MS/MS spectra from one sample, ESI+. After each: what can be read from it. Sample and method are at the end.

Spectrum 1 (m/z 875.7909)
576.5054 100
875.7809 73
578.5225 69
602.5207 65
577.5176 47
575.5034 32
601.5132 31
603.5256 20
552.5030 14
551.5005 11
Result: Composition C55H104NO6+; not identified further. What was isolated is the M+1 isotope of that ion.

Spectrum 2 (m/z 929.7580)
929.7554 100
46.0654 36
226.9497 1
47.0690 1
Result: Composition C59H102NaO6+; not identified further. Another ion of the same compound would help confirm this.

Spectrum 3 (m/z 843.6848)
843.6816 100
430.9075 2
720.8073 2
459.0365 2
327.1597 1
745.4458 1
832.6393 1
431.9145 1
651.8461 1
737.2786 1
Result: Composition C51H96KO6+; not identified further. Another ion of the same compound would help confirm this.

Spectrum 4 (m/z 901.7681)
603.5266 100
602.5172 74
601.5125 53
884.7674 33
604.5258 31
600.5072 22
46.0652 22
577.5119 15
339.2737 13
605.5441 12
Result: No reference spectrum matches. No confident formula. Fragments with one fitting formula: 46.0652 C2H8N+.

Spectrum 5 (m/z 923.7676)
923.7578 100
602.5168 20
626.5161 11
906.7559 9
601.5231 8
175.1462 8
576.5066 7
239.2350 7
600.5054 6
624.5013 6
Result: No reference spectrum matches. No confident formula.

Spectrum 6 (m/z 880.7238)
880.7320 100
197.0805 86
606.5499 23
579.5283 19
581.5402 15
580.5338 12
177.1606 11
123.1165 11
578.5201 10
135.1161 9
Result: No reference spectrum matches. No confident formula. Fragments with one fitting formula: 135.1161 C10H15+, 123.1165 C9H15+.

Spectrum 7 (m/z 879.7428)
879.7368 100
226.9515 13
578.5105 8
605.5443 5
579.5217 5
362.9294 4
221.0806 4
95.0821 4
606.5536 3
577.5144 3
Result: Tentative composition C57H99O6+.

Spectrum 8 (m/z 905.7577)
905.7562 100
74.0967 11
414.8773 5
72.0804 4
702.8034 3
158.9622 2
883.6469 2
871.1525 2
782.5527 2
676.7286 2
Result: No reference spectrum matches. No confident formula. Fragments with one fitting formula: 74.0967 C4H12N+, 72.0804 C4H10N+.

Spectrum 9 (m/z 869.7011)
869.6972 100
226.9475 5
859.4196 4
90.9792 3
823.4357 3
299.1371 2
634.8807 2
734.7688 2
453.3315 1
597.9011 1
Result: Composition C53H98KO6+; not identified further. Another ion of the same compound would help confirm this.

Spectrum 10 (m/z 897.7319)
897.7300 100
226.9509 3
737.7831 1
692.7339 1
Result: Composition C55H102KO6+; not identified further. Another ion of the same compound would help confirm this.

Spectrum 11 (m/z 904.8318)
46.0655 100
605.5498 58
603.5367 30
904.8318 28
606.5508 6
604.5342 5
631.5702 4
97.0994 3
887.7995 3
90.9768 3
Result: Tentative composition C57H110NO6+. This spectrum alone may not be enough to confirm it. Estimated probability 0.65.
Assigned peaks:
m/z 605.5498 C39H73O4+
m/z 904.8318 C57H110NO6+ (precursor)

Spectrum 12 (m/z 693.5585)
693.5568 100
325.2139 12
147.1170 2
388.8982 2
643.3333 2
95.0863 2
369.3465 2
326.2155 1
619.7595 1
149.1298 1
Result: A weak lead: CE 20:5, C47H74O2, [M+Na]+. Estimated probability 0.70.
Assigned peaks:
m/z 95.0863 C7H11+
m/z 147.1170 C11H15+
m/z 693.5568 C47H74NaO2+ (precursor)

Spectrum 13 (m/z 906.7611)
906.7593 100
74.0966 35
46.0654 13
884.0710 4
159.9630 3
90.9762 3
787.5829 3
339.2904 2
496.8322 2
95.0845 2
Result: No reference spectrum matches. No confident formula. Fragments with one fitting formula: 74.0966 C4H12N+, 46.0654 C2H8N+.

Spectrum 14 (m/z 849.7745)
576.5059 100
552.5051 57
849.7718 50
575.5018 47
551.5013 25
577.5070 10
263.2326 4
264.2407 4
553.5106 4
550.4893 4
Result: Composition C53H102NO6+; not identified further. What was isolated is the M+1 isotope of that ion.

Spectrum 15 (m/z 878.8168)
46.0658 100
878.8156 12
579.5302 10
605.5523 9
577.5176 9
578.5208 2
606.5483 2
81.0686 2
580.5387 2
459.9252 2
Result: Tentative composition C55H108NO6+. Estimated probability 0.78.
Assigned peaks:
m/z 577.5176 C37H69O4+
m/z 878.8156 C55H108NO6+ (precursor)

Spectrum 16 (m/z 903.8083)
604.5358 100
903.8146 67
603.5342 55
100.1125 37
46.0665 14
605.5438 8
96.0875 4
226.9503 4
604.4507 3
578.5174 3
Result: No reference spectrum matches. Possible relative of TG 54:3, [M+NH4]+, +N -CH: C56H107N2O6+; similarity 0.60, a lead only. No confident formula. Fragments with one fitting formula: 100.1125 C6H14N+.

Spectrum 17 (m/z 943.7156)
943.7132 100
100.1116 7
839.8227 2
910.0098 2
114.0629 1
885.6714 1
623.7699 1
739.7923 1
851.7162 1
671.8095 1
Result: Composition C59H100KO6+; not identified further. Another ion of the same compound would help confirm this.

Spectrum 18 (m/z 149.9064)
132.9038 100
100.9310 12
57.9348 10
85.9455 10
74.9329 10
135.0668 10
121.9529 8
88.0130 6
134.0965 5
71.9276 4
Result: Reads as inorganic or metal-containing ion. Estimated probability 0.80.

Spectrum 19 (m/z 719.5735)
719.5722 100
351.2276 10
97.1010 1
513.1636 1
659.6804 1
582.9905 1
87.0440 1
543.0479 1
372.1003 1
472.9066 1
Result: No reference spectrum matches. No confident formula. Fragments with one fitting formula: 97.1010 C7H13+, 87.0440 C4H7O2+.

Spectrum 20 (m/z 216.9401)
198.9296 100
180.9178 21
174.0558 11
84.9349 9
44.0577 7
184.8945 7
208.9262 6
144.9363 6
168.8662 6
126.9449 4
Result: Reads as inorganic or metal-containing ion. Estimated probability 0.65.

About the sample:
Source: Homo sapiens
Acquired on: 6545 Q-TOF LC/MS
Title: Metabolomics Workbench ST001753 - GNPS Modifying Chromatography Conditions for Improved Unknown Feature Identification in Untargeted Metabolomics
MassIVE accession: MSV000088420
